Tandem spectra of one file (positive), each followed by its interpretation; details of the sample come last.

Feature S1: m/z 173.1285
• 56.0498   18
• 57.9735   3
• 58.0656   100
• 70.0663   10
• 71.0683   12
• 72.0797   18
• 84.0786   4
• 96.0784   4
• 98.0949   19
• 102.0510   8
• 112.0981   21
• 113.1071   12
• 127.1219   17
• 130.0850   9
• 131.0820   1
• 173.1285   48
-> Likely formula C8H16N2O2 ([M+H]+, ion C8H17N2O2+). This scan alone may not settle the call. (p = 0.93). It comes off at 25.3 min.
Peaks:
- 173.1285 precursor
- 127.1219 C7H15N2+
- 113.1071 C6H13N2+
- 72.0797 C4H10N+
- 58.0656 C3H8N+
- 56.0498 C3H6N+
Ranked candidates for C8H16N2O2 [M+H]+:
- 2-(1,4-dimethylpiperazin-2-yl)acetic acid, CN1CCN(C)C(CC(=O)O)C1 0.37
- none of these 0.63

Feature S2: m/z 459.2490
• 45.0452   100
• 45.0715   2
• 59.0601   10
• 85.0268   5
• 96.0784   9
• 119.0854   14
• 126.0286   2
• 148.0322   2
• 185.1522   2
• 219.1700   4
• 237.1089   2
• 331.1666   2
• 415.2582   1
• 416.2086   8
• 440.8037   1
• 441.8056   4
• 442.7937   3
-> By mass alone: 119.0854 C9H11+, 59.0601 C2H7N2+. It comes off at 25.4 min.

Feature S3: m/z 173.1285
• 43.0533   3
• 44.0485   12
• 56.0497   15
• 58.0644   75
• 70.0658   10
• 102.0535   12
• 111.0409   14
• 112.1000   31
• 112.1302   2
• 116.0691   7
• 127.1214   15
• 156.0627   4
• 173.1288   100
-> Likely formula C8H16N2O2 ([M+H]+, ion C8H17N2O2+). Likely class: Carboxylic acids and derivatives. This scan alone may not settle the call. (p = 0.92). It comes off at 25.8 min.
Peaks:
- 173.1288 precursor
- 70.0658 C4H8N+
- 58.0644 C3H8N+
- 56.0497 C3H6N+
- 44.0485 C2H6N+
Ranked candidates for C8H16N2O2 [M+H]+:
- 1,4-dimethyl-1,4-diazepane-2-carboxylic acid, CN1CCCN(C)C(C(=O)O)C1 0.08
- 2-(4-methyl-1,4-diazepan-1-yl)acetic acid, CN1CCCN(CC(=O)O)CC1 0.07
- 2-(1,4-diazepan-1-yl)propanoic acid, CC(C(=O)O)N1CCCNCC1 0.03
- none of these 0.82

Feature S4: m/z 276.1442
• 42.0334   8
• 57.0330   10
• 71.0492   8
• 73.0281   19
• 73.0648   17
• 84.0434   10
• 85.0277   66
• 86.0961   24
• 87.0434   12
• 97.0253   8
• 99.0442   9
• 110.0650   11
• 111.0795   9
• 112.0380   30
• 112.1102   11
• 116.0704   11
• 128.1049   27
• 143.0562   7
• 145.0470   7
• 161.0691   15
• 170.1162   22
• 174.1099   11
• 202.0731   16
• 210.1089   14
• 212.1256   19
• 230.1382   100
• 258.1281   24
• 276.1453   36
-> Likely formula C12H21NO6 ([M+H]+, ion C12H22NO6+). Likely class: Carboxylic acids and derivatives. (p = 0.77). It comes off at 25.5 min.
Peaks:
- 276.1453 precursor
- 230.1382 C11H20NO4+
- 116.0704 C5H10NO2+
- 111.0795 C7H11O+
- 99.0442 C5H7O2+
- 87.0434 C4H7O2+
- 86.0961 C5H12N+
- 85.0277 C4H5O2+
- 84.0434 C4H6NO+
- 73.0648 C4H9O+
- 73.0281 C3H5O2+
- 71.0492 C4H7O+
- 57.0330 C3H5O+
- 42.0334 C2H4N+

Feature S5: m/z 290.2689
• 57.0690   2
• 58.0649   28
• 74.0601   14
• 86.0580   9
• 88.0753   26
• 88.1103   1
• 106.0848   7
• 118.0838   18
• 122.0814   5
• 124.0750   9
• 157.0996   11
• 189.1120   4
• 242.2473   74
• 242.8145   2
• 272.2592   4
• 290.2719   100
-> Candidate ion formulas, none certain: C16H36NO3+ (61% of fragment height). If right, neutral C16H35NO3, [M+H]+. If C16H36NO3+: peaks explained: 272.2592 C16H34NO2+, 242.2473 C15H32NO+, 122.0814 C4H12NO3+, 88.0753 C4H10NO+, 74.0601 C3H8NO+, 58.0649 C3H8N+. It comes off at 25.7 min.

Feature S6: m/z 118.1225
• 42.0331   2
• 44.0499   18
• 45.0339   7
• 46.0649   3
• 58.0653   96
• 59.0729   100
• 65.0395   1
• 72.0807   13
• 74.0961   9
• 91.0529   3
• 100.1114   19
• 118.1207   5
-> Likely N,N-Diethylethanolamine, CCN(CC)CCO (C6H15NO, [M+H]+). Likely class: Organonitrogen compounds. (p = 0.80). It comes off at 25.2 min.
Peaks:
- 100.1114 C6H14N+
- 74.0961 C4H12N+
- 72.0807 C4H10N+
- 58.0653 C3H8N+
- 45.0339 C2H5O+
- 44.0499 C2H6N+
Ranked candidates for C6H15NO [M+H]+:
- N,N-Diethylethanolamine, CCN(CC)CCO 0.80
- none of these 0.20

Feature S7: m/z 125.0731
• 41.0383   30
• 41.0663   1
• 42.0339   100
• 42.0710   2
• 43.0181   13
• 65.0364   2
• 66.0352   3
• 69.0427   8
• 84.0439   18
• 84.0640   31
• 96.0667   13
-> Likely formula C6H8N2O ([M+H]+, ion C6H9N2O+). (p = 0.84). It comes off at 25.8 min.
Peaks:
- 84.0439 C4H6NO+
- 43.0181 C2H3O+
- 42.0339 C2H4N+
- 41.0383 C3H5+
Ranked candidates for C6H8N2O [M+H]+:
- 2,4-dimethyl-1H-pyrimidin-6-one, Cc1cc(=O)[nH]c(C)n1 0.07
- 2,5-dimethyl-5H-pyrimidin-4-one, CC1=NC(=O)C(C)C=N1 0.07
- 5-methyl-7,7a-dihydroimidazo[5,1-b][1,3]oxazole, CC1=NCC2OC=CN12 0.06
- 7-methyl-1,4-dihydro-1,4-diazepin-5-one, CC1=CC(=O)NC=CN1 0.05
- none of these 0.75

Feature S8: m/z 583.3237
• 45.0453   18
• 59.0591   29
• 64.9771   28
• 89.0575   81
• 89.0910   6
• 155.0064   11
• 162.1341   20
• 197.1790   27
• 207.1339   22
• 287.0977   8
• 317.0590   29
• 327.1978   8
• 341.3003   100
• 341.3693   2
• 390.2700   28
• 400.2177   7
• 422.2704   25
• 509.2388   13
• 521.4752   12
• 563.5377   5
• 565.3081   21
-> Tentative composition C27H52O11P+. This scan alone may not settle the call. Much of the strong signal is not assigned to this ion. It comes off at 25.5 min.

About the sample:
Source: Homo sapiens
MS platform: 6545 Q-TOF LC/MS
Study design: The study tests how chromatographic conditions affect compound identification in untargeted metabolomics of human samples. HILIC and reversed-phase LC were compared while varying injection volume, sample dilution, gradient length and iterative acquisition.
Dose: 10 uL injection
Data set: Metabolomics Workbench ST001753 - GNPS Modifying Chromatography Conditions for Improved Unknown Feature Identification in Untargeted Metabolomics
